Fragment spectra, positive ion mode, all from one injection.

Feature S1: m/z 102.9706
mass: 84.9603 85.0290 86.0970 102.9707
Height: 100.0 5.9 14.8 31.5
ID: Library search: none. No formula scored well. Neutral losses: H2O to 84.9603. Eluted at 3.2 min.

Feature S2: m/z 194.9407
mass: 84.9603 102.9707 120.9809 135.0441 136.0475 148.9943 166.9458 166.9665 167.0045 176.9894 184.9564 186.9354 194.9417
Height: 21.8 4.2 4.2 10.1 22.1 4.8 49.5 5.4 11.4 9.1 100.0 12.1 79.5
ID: Reads as inorganic or metal-containing ion. Eluted at 3.9 min.

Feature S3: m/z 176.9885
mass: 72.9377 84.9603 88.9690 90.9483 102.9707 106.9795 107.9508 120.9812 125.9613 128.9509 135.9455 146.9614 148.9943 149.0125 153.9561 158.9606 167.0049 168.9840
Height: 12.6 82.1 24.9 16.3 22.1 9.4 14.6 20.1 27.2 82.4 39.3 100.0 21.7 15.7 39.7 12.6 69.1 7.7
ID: Reads as inorganic or metal-containing ion. Eluted at 3.8 min.

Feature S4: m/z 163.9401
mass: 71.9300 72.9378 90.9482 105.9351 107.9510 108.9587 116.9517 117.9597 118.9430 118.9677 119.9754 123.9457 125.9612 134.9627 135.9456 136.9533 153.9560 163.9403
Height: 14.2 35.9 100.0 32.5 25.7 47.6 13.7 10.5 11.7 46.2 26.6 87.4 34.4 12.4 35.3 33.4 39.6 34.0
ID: Reads as inorganic or metal-containing ion. Eluted at 3.2 min.

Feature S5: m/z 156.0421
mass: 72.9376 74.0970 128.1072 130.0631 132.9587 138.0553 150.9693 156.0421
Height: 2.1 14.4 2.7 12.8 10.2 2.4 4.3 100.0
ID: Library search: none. No formula scored well. Eluted at 3.2 min.

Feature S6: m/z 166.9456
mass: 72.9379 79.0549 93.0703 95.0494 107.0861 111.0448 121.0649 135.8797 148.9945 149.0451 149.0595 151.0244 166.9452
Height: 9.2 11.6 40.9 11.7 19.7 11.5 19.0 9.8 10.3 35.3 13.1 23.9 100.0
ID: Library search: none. No formula scored well. Eluted at 3.8 min.

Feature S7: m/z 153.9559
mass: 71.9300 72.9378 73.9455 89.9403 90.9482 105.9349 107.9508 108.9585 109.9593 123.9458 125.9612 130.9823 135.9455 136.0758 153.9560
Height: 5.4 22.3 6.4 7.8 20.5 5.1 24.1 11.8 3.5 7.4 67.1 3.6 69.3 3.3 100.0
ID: Likely iron adduct ion: FeC2H5NO2Na+. Eluted at 3.3 min.

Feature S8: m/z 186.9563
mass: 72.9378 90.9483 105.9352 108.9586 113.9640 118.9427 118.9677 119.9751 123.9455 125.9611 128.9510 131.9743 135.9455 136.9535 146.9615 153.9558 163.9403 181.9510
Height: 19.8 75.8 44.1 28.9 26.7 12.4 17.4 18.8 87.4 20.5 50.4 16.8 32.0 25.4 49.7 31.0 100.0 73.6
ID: Reads as inorganic or metal-containing ion. Eluted at 3.4 min.

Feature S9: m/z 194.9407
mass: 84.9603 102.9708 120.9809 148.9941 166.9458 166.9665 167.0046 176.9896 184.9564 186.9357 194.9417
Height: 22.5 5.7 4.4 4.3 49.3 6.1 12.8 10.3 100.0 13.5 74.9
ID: Reads as inorganic or metal-containing ion. Eluted at 3.1 min.

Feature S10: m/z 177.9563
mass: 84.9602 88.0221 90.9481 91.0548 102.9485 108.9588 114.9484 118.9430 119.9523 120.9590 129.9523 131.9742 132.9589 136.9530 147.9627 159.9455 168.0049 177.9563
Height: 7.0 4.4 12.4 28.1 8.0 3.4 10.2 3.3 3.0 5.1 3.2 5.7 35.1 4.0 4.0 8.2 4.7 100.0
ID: Reads as inorganic or metal-containing ion. Eluted at 3.2 min.

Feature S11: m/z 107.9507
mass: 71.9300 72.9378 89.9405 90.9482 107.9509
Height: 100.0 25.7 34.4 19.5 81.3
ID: Reads as inorganic or metal-containing ion. Eluted at 3.3 min.

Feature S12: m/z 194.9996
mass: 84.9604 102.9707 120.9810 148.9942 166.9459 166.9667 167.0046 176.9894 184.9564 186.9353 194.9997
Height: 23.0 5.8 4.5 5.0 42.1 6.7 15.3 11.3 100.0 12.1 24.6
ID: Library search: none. No formula scored well. Neutral losses: H2O to 176.9894, CO to 167.0046. Eluted at 3.1 min.

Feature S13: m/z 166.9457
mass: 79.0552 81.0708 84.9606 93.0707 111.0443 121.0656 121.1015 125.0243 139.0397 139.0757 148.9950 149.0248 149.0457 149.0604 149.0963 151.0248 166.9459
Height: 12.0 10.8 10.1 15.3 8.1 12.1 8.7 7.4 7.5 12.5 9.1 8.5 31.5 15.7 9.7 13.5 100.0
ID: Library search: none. No formula scored well. Eluted at 3.1 min.

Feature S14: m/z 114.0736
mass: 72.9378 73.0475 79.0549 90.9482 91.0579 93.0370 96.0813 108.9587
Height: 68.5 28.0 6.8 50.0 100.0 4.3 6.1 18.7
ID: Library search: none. No formula scored well. Eluted at 3.2 min.

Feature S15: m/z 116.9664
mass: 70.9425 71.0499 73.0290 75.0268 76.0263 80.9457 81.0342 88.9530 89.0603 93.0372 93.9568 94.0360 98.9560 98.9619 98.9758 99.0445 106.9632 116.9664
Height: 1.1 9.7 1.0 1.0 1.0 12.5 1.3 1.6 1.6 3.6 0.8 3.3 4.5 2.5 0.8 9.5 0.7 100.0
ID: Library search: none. No formula scored well. Neutral losses: H2O to 98.9560, 2 H2O to 80.9457. Eluted at 3.1 min.

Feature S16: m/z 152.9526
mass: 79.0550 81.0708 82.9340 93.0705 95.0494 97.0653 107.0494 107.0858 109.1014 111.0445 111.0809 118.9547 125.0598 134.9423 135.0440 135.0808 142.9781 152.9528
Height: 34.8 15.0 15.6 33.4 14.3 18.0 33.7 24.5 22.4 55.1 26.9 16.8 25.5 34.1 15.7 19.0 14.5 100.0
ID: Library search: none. No formula scored well. Neutral losses: H2O to 134.9423. Eluted at 3.3 min.

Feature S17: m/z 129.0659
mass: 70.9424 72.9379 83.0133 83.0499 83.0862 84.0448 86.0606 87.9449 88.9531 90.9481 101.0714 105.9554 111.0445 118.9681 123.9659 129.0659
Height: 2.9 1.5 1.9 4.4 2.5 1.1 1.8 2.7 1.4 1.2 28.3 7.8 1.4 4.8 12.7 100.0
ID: Composition C5H9N2O2+; not identified further. Eluted at 3.3 min.

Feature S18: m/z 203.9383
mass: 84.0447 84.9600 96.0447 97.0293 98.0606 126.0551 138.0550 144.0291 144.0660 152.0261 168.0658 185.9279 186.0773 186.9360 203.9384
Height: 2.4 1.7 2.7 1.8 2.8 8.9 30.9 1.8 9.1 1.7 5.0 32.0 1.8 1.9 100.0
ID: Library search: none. No formula scored well. Neutral losses: H2O to 185.9279. Eluted at 3.8 min.

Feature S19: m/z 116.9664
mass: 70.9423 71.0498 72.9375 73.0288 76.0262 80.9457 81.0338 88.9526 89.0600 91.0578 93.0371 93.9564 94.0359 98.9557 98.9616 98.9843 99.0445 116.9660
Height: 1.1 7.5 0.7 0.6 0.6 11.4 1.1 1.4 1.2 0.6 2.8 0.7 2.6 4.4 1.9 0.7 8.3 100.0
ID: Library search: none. No formula scored well. Neutral losses: H2O to 98.9557, 2 H2O to 80.9457. Eluted at 3.9 min.

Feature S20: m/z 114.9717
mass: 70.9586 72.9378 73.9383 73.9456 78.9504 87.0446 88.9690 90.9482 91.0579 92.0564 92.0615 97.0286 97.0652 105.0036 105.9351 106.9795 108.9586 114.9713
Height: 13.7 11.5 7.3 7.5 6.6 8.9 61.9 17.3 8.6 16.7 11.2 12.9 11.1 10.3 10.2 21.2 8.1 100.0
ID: Likely iron adduct ion: FeC2H5NO+. Eluted at 3.3 min.

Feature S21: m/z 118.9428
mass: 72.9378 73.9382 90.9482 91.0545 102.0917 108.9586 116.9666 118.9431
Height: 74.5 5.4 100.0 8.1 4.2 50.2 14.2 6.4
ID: Reads as inorganic or metal-containing ion. Eluted at 3.8 min.

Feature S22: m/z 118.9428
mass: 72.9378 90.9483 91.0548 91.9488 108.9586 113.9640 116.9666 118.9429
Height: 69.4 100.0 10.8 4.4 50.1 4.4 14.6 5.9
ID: Reads as inorganic or metal-containing ion. Eluted at 3.4 min.

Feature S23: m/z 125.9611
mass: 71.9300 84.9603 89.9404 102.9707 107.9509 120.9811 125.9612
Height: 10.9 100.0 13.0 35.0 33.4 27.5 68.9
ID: Reads as inorganic or metal-containing ion. Eluted at 3.3 min.

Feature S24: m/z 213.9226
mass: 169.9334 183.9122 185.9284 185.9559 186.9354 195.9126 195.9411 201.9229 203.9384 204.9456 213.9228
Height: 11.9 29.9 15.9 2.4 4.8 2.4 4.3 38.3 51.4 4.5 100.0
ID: Reads as inorganic or metal-containing ion. Eluted at 3.4 min.

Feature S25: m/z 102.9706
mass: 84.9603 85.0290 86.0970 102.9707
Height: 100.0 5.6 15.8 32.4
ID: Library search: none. No formula scored well. Neutral losses: H2O to 84.9603. Eluted at 3.9 min.

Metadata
Mass spectrometer: Q Exactive
Sample metadata: run type: blank
Title: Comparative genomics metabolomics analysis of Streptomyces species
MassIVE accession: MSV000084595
